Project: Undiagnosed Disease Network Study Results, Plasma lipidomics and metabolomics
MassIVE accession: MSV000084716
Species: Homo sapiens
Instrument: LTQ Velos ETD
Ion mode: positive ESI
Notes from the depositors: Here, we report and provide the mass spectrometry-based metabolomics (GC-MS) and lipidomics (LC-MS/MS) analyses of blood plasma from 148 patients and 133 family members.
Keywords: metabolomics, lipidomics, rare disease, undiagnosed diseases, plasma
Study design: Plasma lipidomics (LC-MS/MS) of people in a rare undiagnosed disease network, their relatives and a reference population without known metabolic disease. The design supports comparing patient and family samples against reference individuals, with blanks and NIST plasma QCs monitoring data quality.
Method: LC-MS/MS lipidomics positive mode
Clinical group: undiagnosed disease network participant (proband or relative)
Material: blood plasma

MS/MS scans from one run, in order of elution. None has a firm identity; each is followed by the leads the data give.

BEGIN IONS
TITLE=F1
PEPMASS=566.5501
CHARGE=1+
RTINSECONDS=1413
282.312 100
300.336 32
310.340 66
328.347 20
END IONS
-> Ion formula probably C36H72NO3+. A better scan would help confirm this. Some main peaks are unassigned, so the spectrum may be mixed.

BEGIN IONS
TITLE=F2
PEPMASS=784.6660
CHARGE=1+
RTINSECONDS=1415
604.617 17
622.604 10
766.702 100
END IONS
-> Ion formula C46H90NO8+; adduct and structure open. A better scan would help confirm this. Some main peaks are unassigned, so the spectrum may be mixed.

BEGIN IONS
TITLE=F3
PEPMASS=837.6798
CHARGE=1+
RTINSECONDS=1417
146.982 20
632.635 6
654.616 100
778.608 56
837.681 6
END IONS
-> Probably SM 42:1;O2, C47H95N2O6P, as [M+Na]+. (p = 0.87).
Fragment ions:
146.982 = C2H5NaO4P+
632.635 = C42H82NO2+
778.608 = C44H86NNaO6P+ loss of C3H9N
837.681 = C47H95N2NaO6P+ (precursor)

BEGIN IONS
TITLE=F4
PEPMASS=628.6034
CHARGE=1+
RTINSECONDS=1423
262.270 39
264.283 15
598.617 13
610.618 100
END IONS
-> Ion formula C42H78NO2+; adduct and structure open. A better scan would help confirm this. Some main peaks are unassigned, so the spectrum may be mixed.

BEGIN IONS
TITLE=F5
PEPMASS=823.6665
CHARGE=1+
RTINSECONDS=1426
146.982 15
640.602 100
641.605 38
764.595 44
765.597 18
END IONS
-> Likely formula C46H93N2O6P ([M+Na]+, ion C46H93N2NaO6P+). Class: Sphingolipids. (p = 0.89).
Fragment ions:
146.982 = C2H5NaO4P+
764.595 = C43H84NNaO6P+ loss of C3H9N

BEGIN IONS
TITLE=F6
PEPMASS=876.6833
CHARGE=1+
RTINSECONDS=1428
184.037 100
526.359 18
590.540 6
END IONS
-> Probably PC O-44:6, C52H94NO7P, as [M+H]+. A better scan would help confirm this. (p = 0.75).
Fragment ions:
184.037 = C4H11NO5P+

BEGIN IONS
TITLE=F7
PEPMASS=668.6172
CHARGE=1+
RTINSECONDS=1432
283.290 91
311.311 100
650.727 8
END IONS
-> Ion formula probably C41H82NO5+. A better scan would help confirm this.

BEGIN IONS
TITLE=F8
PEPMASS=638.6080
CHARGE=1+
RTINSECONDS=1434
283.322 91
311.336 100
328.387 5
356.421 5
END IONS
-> Ion formula probably C40H80NO4+. A better scan would help confirm this.

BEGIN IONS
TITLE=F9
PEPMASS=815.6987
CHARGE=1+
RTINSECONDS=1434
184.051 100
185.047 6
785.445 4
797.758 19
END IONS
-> Likely formula C47H95N2O6P ([M+H]+, ion C47H96N2O6P+). Class: Sphingolipids. A better scan would help confirm this. (p = 0.83)

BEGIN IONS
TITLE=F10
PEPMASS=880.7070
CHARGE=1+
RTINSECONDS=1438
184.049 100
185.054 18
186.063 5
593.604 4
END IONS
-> Ion formula probably C52H97NO7P+. The selected precursor is its M+2 isotope peak. (p = 0.59)

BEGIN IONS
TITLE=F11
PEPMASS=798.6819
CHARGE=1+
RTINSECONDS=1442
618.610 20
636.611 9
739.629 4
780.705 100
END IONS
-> Ion formula C47H92NO8+; adduct and structure open. A better scan would help confirm this. Some main peaks are unassigned, so the spectrum may be mixed.

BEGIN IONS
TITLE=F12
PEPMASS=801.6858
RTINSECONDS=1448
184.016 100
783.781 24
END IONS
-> Ion formula probably C46H94N2O6P+. A better scan would help confirm this. (p = 0.80).
Fragment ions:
184.016 = C7H7NO3P+

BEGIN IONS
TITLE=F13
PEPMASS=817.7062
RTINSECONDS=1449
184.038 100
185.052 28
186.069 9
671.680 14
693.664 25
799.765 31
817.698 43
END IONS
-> Tentatively the lipid SM 42:1;O2 (C47H95N2O6P, [M+H]+). The selected precursor is its M+2 isotope peak. (p = 0.51)

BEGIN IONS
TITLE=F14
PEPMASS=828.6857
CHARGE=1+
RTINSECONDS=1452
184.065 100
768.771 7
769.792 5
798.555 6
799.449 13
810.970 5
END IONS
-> Ion formula C48H95NO7P+; adduct and structure open. A better scan would help confirm this. (p = 0.98)

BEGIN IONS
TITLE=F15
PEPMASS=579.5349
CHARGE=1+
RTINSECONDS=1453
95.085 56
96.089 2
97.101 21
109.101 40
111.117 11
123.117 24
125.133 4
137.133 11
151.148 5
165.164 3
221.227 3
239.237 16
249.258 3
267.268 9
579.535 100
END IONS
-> Ion formula probably C37H71O4+.
Fragment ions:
95.085 = C7H11+
97.101 = C7H13+
109.101 = C8H13+
111.117 = C8H15+
123.117 = C9H15+
125.133 = C9H17+
137.133 = C10H17+
151.148 = C11H19+
165.164 = C12H21+
221.227 = C16H29+
239.237 = C16H31O+
249.258 = C18H33+
267.268 = C18H35O+
579.535 = C37H71O4+ (precursor)

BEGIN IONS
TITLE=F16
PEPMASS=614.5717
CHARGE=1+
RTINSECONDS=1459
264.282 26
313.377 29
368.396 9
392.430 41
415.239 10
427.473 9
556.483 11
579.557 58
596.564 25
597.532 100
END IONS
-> Ion formula probably C37H76NO5+.

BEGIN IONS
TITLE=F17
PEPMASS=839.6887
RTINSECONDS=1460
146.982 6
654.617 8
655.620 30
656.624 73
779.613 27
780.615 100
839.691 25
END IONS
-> Tentatively the lipid SM 42:1;O2 (C47H95N2O6P, [M+Na]+). The selected precursor is its M+2 isotope peak. (p = 0.52)

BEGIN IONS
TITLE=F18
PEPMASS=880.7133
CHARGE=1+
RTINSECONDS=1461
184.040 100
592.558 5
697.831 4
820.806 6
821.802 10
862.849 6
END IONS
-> Probably PC O-44:4, C52H98NO7P, as [M+H]+. A better scan would help confirm this. (p = 0.77).
Fragment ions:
184.040 = C11H6NO2+

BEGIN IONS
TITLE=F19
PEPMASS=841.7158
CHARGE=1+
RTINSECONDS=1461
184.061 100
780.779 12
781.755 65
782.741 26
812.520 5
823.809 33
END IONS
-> Ion formula probably C49H98N2O6P+. A better scan would help confirm this.
